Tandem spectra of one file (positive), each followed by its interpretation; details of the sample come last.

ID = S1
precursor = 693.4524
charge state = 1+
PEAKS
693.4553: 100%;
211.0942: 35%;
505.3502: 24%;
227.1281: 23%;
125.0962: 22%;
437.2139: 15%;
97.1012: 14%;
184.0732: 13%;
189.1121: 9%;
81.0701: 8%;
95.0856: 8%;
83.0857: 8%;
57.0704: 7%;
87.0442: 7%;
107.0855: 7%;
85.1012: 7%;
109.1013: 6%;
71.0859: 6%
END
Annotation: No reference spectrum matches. No formula scored well. Fragments with one fitting formula: 109.1013 C8H13+, 107.0855 C8H11+, 97.1012 C7H13+, 95.0856 C7H11+, 87.0442 C4H7O2+, 85.1012 C6H13+, 83.0857 C6H11+, 81.0701 C6H9+, 71.0859 C5H11+, 57.0704 C4H9+. Retention time: 354 s.

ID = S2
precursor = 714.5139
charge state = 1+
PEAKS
227.1280: 100% [C12H19O4+];
125.0961: 52%;
97.1013: 40% [C7H13+];
189.1121: 36% [C9H17O4+];
509.3837: 26% [C30H53O6+];
83.0857: 23% [C6H11+];
95.0856: 22% [C7H11+];
397.2227: 22% [C21H33O7+];
415.2329: 22% [C21H35O8+];
81.0702: 18% [C6H9+];
107.0857: 16% [C8H11+];
109.1012: 14% [C8H13+];
213.1117: 14% [C11H17O4+];
67.0547: 13% [C5H7+];
69.0702: 12% [C5H9+];
55.0548: 12% [C4H7+];
149.0964: 11%;
135.1168: 11% [C10H15+]
END
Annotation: Tentative composition C39H72NO10+. Retention time: 355 s.

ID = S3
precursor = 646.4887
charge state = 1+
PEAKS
355.2120: 100% [C19H31O6+];
83.0857: 88% [C6H11+];
175.0966: 83% [C8H15O4+];
313.2729: 81% [C19H37O3+];
125.0961: 71%;
373.2227: 61% [C19H33O7+];
213.1122: 60% [C11H17O4+];
111.0805: 55% [C7H11O+];
97.1013: 52% [C7H13+];
189.1122: 49% [C9H17O4+];
611.4526: 47% [C35H63O8+ (H2O + NH3 lost)];
227.1281: 45% [C12H19O4+];
129.0910: 37% [C7H13O2+];
95.0856: 35% [C7H11+];
469.3517: 33% [C27H49O6+];
81.0701: 32% [C6H9+];
483.3683: 30% [C28H51O6+];
57.0704: 29% [C4H9+]
END
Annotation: Tentative composition C35H68NO9+. Retention time: 355 s.

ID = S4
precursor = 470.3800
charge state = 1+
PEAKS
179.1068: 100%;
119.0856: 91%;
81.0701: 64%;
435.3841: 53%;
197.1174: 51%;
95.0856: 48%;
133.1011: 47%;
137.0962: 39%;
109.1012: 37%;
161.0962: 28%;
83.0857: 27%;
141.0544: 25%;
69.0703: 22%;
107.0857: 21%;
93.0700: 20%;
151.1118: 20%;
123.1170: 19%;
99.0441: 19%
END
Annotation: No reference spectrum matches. No formula scored well. Fragments with one fitting formula: 123.1170 C9H15+, 119.0856 C9H11+, 109.1012 C8H13+, 107.0857 C8H11+, 95.0856 C7H11+, 93.0700 C7H9+, 83.0857 C6H11+, 81.0701 C6H9+, 69.0703 C5H9+. Retention time: 357 s.

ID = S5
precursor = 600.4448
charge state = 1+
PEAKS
99.0441: 100% [C5H7O2+];
291.1587: 63% [C17H23O4+];
81.0701: 60% [C6H9+];
209.1171: 56% [C12H17O3+];
167.1070: 46% [C10H15O2+];
183.1018: 46% [C10H15O3+];
309.1693: 39% [C17H25O5+];
149.0963: 37%;
95.0856: 36% [C7H11+];
165.0912: 32% [C10H13O2+];
109.1012: 25% [C8H13+];
109.0649: 25% [C7H9O+];
57.0704: 24% [C4H9+];
107.0857: 23% [C8H11+];
191.1069: 21% [C12H15O2+];
123.0803: 21%;
95.0492: 21% [C6H7O+];
125.0599: 20% [C7H9O2+]
END
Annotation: Ion C33H62NO8+, likely [M+NH4]+ of C33H58O8; structure open. This scan alone may not settle the call. Retention time: 352 s.

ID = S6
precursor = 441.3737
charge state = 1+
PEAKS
95.0856: 100% [C7H11+];
109.1013: 91% [C8H13+];
405.3507: 63% [C30H45+ (2 H2O lost)];
121.1012: 55%;
123.1168: 48% [C9H15+];
119.0856: 46% [C9H11+];
81.0701: 45% [C6H9+];
135.1169: 41% [C10H15+];
107.0856: 41% [C8H11+];
87.0442: 39% [C4H7O2+];
423.3693: 34%;
133.1012: 32%;
149.1326: 32% [C11H17+];
175.1485: 31% [C13H19+];
441.3788: 30%;
161.1327: 29% [C12H17+];
69.0702: 29% [C5H9+];
235.1696: 28% [C15H23O2+]
END
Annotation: Ion C30H49O2+, likely [M+H]+ of C30H48O2; structure open. Likely class: Prenol lipids. This scan alone may not settle the call. Retention time: 355 s.

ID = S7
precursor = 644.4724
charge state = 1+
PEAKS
125.0962: 100%;
97.1013: 78% [C7H13+];
189.1123: 78% [C9H17O4+];
227.1280: 54% [C12H19O4+];
81.0701: 39% [C6H9+];
83.0858: 39% [C6H11+];
95.0857: 36% [C7H11+];
369.2274: 34% [C20H33O6+];
313.2733: 32% [C19H37O3+];
387.2383: 31% [C20H35O7+];
57.0704: 29% [C4H9+];
107.0857: 28% [C8H11+];
71.0859: 26% [C5H11+];
55.0548: 25% [C4H7+];
109.1013: 24% [C8H13+];
245.1382: 23% [C12H21O5+];
67.0547: 23% [C5H7+];
153.0911: 22% [C9H13O2+]
END
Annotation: Ion C35H66NO9+, likely [M+NH4]+ of C35H62O9; structure open. This scan alone may not settle the call. Retention time: 357 s.

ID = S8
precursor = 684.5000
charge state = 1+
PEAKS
99.0441: 100% [C5H7O2+];
149.0963: 97%;
95.0856: 90% [C7H11+];
81.0701: 84% [C6H9+];
227.1278: 80% [C12H19O4+];
183.1019: 73% [C10H15O3+];
167.1068: 65% [C10H15O2+];
125.0961: 64%;
165.0912: 61% [C10H13O2+];
93.0700: 59% [C7H9+];
107.0857: 57% [C8H11+];
109.1012: 55% [C8H13+];
83.0858: 52% [C6H11+];
123.0807: 50%;
121.1015: 48%;
57.0705: 46% [C4H9+];
109.0650: 44% [C7H9O+];
95.0492: 43% [C6H7O+]
END
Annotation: Tentative composition C38H70NO9+. This ion alone may not settle the call. Retention time: 360 s.

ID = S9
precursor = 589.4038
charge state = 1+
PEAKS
589.4072: 100% [C33H58NaO7+ (precursor)];
333.1673: 41% [C17H26NaO5+];
81.0701: 4% [C6H9+];
95.0855: 3% [C7H11+];
109.1012: 3% [C8H13+];
233.1149: 3% [C12H18NaO3+];
249.1097: 3% [C12H18NaO4+];
57.0703: 3% [C4H9+];
93.0700: 3% [C7H9+];
235.1295: 3% [C12H20NaO3+];
85.1012: 3% [C6H13+];
107.0857: 2% [C8H11+];
71.0858: 2% [C5H11+];
334.1704: 2%;
167.1061: 1%;
223.0959: 1%;
109.0650: 1%;
83.0856: 1%
END
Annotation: Tentative composition C33H58NaO7+. This scan alone may not settle the call. Retention time: 363 s.

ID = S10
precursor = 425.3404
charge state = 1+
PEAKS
425.3416: 100% [C29H45O2+ (precursor)];
383.3313: 28% [C27H43O+ (C2H2O lost)];
95.0856: 14% [C7H11+];
81.0701: 11% [C6H9+];
109.1012: 10% [C8H13+];
121.1013: 9%;
123.1169: 7% [C9H15+];
133.1012: 7%;
407.3285: 6% [C29H43O+ (H2O lost)];
135.1167: 6% [C10H15+];
107.0856: 6% [C8H11+];
339.2686: 6% [C24H35O+ (C5H10O lost)];
69.0702: 5% [C5H9+];
119.0856: 5% [C9H11+];
365.3203: 5% [C27H41+ (C2H4O2 lost)];
83.0857: 5% [C6H11+];
57.0704: 5% [C4H9+];
161.0962: 4% [C11H13O+]
END
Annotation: Ion formula C29H45O2+; adduct and structure open. Likely class: Steroids and steroid derivatives. This scan alone may not settle the call. Retention time: 353 s.

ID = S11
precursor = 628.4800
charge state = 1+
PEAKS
99.0442: 100% [C5H7O2+];
95.0493: 76% [C6H7O+];
183.1018: 72% [C10H15O3+];
95.0856: 64% [C7H11+];
81.0701: 62% [C6H9+];
291.1587: 61% [C17H23O4+];
165.0913: 55% [C10H13O2+];
109.0649: 48% [C7H9O+];
149.0962: 41%;
93.0700: 41% [C7H9+];
153.0915: 40% [C9H13O2+];
167.1070: 37% [C10H15O2+];
123.0805: 36%;
109.1013: 35% [C8H13+];
107.0857: 35% [C8H11+];
71.0859: 32% [C5H11+];
125.0598: 32% [C7H9O2+];
57.0704: 30% [C4H9+]
END
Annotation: Tentative composition C35H66NO8+. Retention time: 360 s.

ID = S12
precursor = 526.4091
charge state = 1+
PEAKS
209.1174: 100% [C12H17O3+];
81.0701: 49% [C6H9+];
167.1069: 42% [C10H15O2+];
465.3577: 35% [C28H49O5+ (C2H7NO lost)];
191.1066: 26% [C12H15O2+];
149.0963: 25%;
101.0598: 18% [C5H9O2+];
163.1120: 15% [C11H15O+];
227.1281: 15% [C12H19O4+];
109.1011: 11% [C8H13+];
95.0857: 11% [C7H11+];
121.1013: 10%;
129.0548: 10% [C6H9O3+];
491.3727: 10% [C30H51O5+ (H2O + NH3 lost)];
107.0856: 9% [C8H11+];
99.0442: 8% [C5H7O2+];
131.0856: 6% [C10H11+];
111.0808: 6% [C7H11O+]
END
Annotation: Ion C30H56NO6+, likely [M+NH4]+ of C30H52O6; structure open. Retention time: 353 s.

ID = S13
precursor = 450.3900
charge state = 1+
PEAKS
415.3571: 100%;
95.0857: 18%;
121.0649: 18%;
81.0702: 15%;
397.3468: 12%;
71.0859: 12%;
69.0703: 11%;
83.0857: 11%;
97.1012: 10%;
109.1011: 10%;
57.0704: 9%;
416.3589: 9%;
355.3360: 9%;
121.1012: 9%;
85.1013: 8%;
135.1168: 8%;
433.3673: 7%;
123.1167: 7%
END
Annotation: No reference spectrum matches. No formula scored well. Fragments with one fitting formula: 135.1168 C10H15+, 123.1167 C9H15+, 109.1011 C8H13+, 97.1012 C7H13+, 95.0857 C7H11+, 85.1013 C6H13+, 83.0857 C6H11+, 81.0702 C6H9+, 71.0859 C5H11+, 69.0703 C5H9+, 57.0704 C4H9+. Retention time: 362 s.

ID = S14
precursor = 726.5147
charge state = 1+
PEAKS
227.1280: 100% [C12H19O4+];
163.1119: 31% [C11H15O+];
453.2485: 21% [C24H37O8+];
135.1168: 17% [C10H15+];
95.0856: 15% [C7H11+];
521.3843: 14% [C31H53O6+];
125.0961: 14%;
483.3683: 13% [C28H51O6+];
97.1013: 12% [C7H13+];
189.1121: 10% [C9H17O4+];
107.0856: 10% [C8H11+];
81.0701: 10% [C6H9+];
57.0704: 9% [C4H9+];
145.1013: 9% [C11H13+];
93.0700: 8% [C7H9+];
83.0858: 8% [C6H11+];
71.0859: 8% [C5H11+];
67.0546: 7% [C5H7+]
END
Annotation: Ion C40H72NO10+, likely [M+NH4]+ of C40H68O10; structure open. Retention time: 359 s.

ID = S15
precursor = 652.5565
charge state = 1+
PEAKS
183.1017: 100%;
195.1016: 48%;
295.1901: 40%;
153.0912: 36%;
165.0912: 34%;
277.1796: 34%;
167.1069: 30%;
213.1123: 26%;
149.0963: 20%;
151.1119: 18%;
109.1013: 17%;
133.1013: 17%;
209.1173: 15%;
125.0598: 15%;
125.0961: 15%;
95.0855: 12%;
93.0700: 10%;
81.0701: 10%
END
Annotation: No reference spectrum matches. No formula scored well. Fragments with one fitting formula: 109.1013 C8H13+, 95.0855 C7H11+, 93.0700 C7H9+, 81.0701 C6H9+. Retention time: 359 s.

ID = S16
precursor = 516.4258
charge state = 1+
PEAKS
313.2731: 100% [C19H37O3+];
243.1591: 66% [C13H23O4+];
481.3896: 60% [C29H53O5+ (H2O + NH3 lost)];
123.1169: 54% [C9H15+];
187.1329: 35% [C10H19O3+];
81.0701: 33% [C6H9+];
57.0704: 21% [C4H9+];
133.1013: 20%;
95.0856: 20% [C7H11+];
83.0857: 19% [C6H11+];
71.0859: 17% [C5H11+];
109.1012: 16% [C8H13+];
85.1013: 13% [C6H13+];
67.0546: 11% [C5H7+];
209.1171: 9% [C12H17O3+];
97.1013: 9% [C7H13+];
93.0700: 9% [C7H9+];
151.1122: 8% [C10H15O+]
END
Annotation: Tentative composition C29H58NO6+. Retention time: 359 s.

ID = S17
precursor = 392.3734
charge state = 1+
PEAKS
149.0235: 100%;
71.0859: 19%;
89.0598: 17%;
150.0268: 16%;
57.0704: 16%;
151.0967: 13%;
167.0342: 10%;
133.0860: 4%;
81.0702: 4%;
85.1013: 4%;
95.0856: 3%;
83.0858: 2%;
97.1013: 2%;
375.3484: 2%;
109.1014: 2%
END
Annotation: Ion formula C22H50NO4+; adduct and structure open. Retention time: 359 s.

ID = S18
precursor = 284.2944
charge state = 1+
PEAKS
284.2945: 100% [C18H38NO+ (precursor)];
242.2845: 48% [C16H36N+ (C2H2O lost)];
243.2876: 17%;
57.0704: 16% [C4H9+];
71.0859: 11% [C5H11+];
85.1013: 6% [C6H13+];
111.0803: 3% [C7H11O+];
88.0758: 3% [C4H10NO+];
102.0913: 3% [C5H12NO+];
81.0699: 2%;
89.0597: 2%;
69.0702: 1%;
85.0650: 1%;
83.0855: 1%;
116.1073: 1%;
109.1014: 1%
END
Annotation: [M+H]+ of C18H37NO; a weak lead is N-hexadecylacetamide, CCCCCCCCCCCCCCCCNC(C)=O or something close to it. Retention time: 357 s.
Possible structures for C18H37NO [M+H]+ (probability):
N-hexadecylacetamide, CCCCCCCCCCCCCCCCNC(C)=O, p=62%
not listed, p=38%

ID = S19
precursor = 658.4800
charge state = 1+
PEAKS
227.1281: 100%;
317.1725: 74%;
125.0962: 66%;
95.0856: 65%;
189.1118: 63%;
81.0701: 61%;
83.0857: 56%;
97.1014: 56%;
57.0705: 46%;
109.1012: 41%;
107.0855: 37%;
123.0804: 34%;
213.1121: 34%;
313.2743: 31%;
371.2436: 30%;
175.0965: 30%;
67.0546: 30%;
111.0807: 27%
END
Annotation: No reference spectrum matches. Candidate ion formulas, none certain: C36H69NO7P+ (100% of fragment height). The first would be C36H68NO7P as [M+H]+. Assuming C36H69NO7P+: main product ions: 317.1725 C12H30O7P+, 313.2743 C19H37O3+, 227.1281 C12H19O4+, 213.1121 C11H17O4+, 189.1118 C9H17O4+, 175.0965 C8H15O4+, 111.0807 C7H11O+, 109.1012 C8H13+, 107.0855 C8H11+, 97.1014 C7H13+, 95.0856 C7H11+, 83.0857 C6H11+, 81.0701 C6H9+, 67.0546 C5H7+, 57.0705 C4H9+. Retention time: 352 s.

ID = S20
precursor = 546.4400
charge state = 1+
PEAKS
227.1281: 100% [C12H19O4+];
511.3994: 61% [C30H55O6+ (H2O + NH3 lost)];
125.0962: 50%;
245.1384: 49% [C12H21O5+];
341.3053: 48% [C21H41O3+];
189.1122: 45% [C9H17O4+];
97.1013: 45% [C7H13+];
71.0859: 21% [C5H11+];
57.0704: 20% [C4H9+];
95.0856: 20% [C7H11+];
81.0701: 18% [C6H9+];
83.0857: 15% [C6H11+];
107.0856: 13% [C8H11+];
85.1014: 12% [C6H13+];
67.0546: 12% [C5H7+];
109.1012: 12% [C8H13+];
207.1018: 9% [C12H15O3+];
191.1062: 8% [C12H15O2+]
END
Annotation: Ion C30H60NO7+, likely [M+NH4]+ of C30H56O7; structure open. Likely class: Glycerolipids. Retention time: 359 s.

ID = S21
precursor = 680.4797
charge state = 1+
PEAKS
495.2660: 100% [C30H40O4P+];
439.2034: 53% [C26H32O4P+];
551.3286: 43% [C34H48O4P+];
607.3908: 40% [C38H56O4P+ (C4H11N lost)];
383.1411: 32% [C22H24O4P+];
57.0704: 20% [C4H9+];
663.4524: 18% [C42H64O4P+ (NH3 lost)];
327.0783: 11%;
496.2699: 9%;
95.0856: 8% [C7H11+];
552.3320: 6%;
440.2065: 6%;
608.3942: 5%;
81.0700: 5% [C6H9+];
184.0734: 4% [C5H15NO4P+];
107.0853: 4%;
183.1017: 4%;
664.4586: 4%
END
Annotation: [M+NH4]+ of C42H63O4P, probably Tris(2,4-di-tert-butylphenyl)phosphate, CC(C)(C)c1ccc(OP(=O)(Oc2ccc(C(C)(C)C)cc2C(C)(C)C)Oc2ccc(C(C)(C)C)cc2C(C)(C)C)c(C(C)(C)C)c1. Likely class: Organic phosphoric acids and derivatives. Retention time: 356 s.
Possible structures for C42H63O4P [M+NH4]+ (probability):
Tris(2,4-di-tert-butylphenyl)phosphate, CC(C)(C)c1ccc(OP(=O)(Oc2ccc(C(C)(C)C)cc2C(C)(C)C)Oc2ccc(C(C)(C)C)cc2C(C)(C)C)c(C(C)(C)C)c1, p=84%
not listed, p=16%

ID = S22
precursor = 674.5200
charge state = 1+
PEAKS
311.2575: 100% [C19H35O3+];
125.0962: 47%;
97.1013: 44% [C7H13+];
227.1281: 41% [C12H19O4+];
81.0701: 39% [C6H9+];
95.0857: 38% [C7H11+];
189.1125: 33% [C9H17O4+];
83.0857: 33% [C6H11+];
364.2617: 28% [C25H34NO+];
121.1012: 25%;
69.0702: 25% [C5H9+];
109.1014: 24% [C8H13+];
383.2439: 23%;
401.2544: 23% [C21H37O7+];
369.2277: 22% [C20H33O6+];
313.2737: 22% [C19H37O3+];
497.3828: 21% [C29H53O6+];
67.0547: 21% [C5H7+]
END
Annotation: Tentative composition C37H72NO9+. This scan alone may not settle the call. Retention time: 362 s.

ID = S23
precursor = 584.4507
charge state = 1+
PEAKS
153.0911: 100% [C9H13O2+];
111.0804: 25% [C7H11O+];
409.3318: 24% [C25H45O4+];
81.0701: 24% [C6H9+];
93.0700: 22% [C7H9+];
149.0963: 21%;
209.1174: 20% [C12H17O3+];
99.0441: 17% [C5H7O2+];
107.0855: 16% [C8H11+];
95.0855: 15% [C7H11+];
135.0803: 15%;
275.1635: 14% [C17H23O3+];
109.0648: 14% [C7H9O+];
293.1734: 13% [C17H25O4+];
121.1012: 12%;
183.1017: 12% [C10H15O3+];
109.1013: 12% [C8H13+];
167.1067: 11% [C10H15O2+]
END
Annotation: Ion C33H62NO7+, likely [M+NH4]+ of C33H58O7; structure open. Retention time: 353 s.

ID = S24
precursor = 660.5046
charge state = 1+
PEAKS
125.0961: 100%;
189.1122: 100% [C9H17O4+];
97.1013: 69% [C7H13+];
227.1280: 68% [C12H19O4+];
369.2275: 56%;
387.2380: 50% [C20H35O7+];
313.2731: 48% [C19H37O3+];
483.3684: 31% [C28H51O6+];
83.0857: 30% [C6H11+];
625.4678: 26% [C36H65O8+ (H2O + NH3 lost)];
95.0856: 25% [C7H11+];
245.1383: 22% [C12H21O5+];
455.3733: 20% [C27H51O5+];
107.0855: 20% [C8H11+];
57.0704: 20% [C4H9+];
81.0701: 20% [C6H9+];
171.1017: 19% [C9H15O3+];
71.0859: 19% [C5H11+]
END
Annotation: Tentative composition C36H70NO9+. Retention time: 359 s.

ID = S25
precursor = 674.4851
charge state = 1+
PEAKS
227.1280: 100% [C12H19O4+];
213.1123: 95% [C11H17O4+];
83.0857: 69% [C6H11+];
125.0961: 60%;
383.2067: 59%;
175.0966: 51% [C8H15O4+];
189.1122: 50% [C9H17O4+];
97.1012: 47% [C7H13+];
401.2172: 45% [C20H33O8+];
111.0805: 34% [C7H11O+];
311.2574: 31% [C19H35O3+];
469.3527: 27% [C27H49O6+];
95.0855: 27% [C7H11+];
483.3678: 26% [C28H51O6+];
81.0700: 21% [C6H9+];
55.0548: 21% [C4H7+];
157.0861: 20% [C8H13O3+];
69.0702: 18% [C5H9+]
END
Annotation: Tentative composition C36H68NO10+. Retention time: 352 s.

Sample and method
Sample origin: Homo sapiens
Instrument: Q Exactive
Study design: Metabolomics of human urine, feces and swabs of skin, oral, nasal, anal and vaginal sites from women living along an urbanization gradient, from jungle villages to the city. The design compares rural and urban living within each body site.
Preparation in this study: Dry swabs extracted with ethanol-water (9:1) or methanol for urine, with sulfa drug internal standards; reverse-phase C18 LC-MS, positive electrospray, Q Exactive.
Material: vagina
Clinical group: healthy
Method: C18 positive ESI, Q Exactive
Extract: ethanol-water (9:1)
Title: Amerindians UrbanizationGradient
